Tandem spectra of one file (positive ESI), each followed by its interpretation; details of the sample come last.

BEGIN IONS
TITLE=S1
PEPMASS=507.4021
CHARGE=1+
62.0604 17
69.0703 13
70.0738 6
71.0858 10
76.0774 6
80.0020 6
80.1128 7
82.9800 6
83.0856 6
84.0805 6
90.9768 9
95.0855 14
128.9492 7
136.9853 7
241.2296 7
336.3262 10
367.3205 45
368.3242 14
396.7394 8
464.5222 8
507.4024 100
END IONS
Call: Fragments with one fitting formula: 95.0855 C7H11+, 84.0805 C5H10N+, 83.0856 C6H11+, 71.0858 C5H11+, 69.0703 C5H9+, 62.0604 C2H8NO+. tR 5.7 min.

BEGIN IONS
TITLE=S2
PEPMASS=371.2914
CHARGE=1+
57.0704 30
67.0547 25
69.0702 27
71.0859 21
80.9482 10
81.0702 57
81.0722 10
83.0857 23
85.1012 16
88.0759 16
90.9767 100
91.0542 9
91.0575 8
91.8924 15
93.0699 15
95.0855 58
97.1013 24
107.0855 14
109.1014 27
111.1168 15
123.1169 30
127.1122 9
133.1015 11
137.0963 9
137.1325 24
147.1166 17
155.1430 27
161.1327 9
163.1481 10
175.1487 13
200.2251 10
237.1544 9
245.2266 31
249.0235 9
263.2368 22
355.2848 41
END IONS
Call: Fragments with one fitting formula: 163.1481 C12H19+, 161.1327 C12H17+, 155.1430 C10H19O+, 147.1166 C11H15+, 137.1325 C10H17+, 137.0963 C9H13O+, 133.1015 C10H13+, 127.1122 C8H15O+, 123.1169 C9H15+, 111.1168 C8H15+, 109.1014 C8H13+, 107.0855 C8H11+, 97.1013 C7H13+, 95.0855 C7H11+, 93.0699 C7H9+, 91.0542 C7H7+, 88.0759 C4H10NO+, 85.1012 C6H13+, 83.0857 C6H11+, 81.0702 C6H9+, 71.0859 C5H11+, 69.0702 C5H9+, 67.0547 C5H7+. tR 5.5 min.

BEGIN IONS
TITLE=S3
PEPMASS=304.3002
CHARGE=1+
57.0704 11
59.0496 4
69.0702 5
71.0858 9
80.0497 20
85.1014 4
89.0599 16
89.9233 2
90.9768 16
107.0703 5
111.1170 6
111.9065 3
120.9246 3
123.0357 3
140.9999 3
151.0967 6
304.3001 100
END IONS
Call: Cetylpyridinium, CCCCCCCCCCCCCCCC[n+]1ccccc1 or a close isomer (C21H38N, [M]+). tR 5.5 min.

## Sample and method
Organism: Homo sapiens
MS platform: Q Exactive
Sample: material: human milk
Repository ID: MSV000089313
